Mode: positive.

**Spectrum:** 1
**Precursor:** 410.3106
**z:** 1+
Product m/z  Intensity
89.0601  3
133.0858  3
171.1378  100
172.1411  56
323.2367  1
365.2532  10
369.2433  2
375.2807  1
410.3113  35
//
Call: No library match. Formula: undetermined. By mass alone: 171.1378 C10H19O2+. tR 5.6 min.

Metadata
Organism: Homo sapiens
Mass spectrometer: Q Exactive
Study design: Fecal samples from participants of a citizen-science gut microbiome project (American Gut and UK gut) were analysed by mass spectrometry.
Method: Q Exactive
Material: feces
Dataset: AMG SeedGrant
Repository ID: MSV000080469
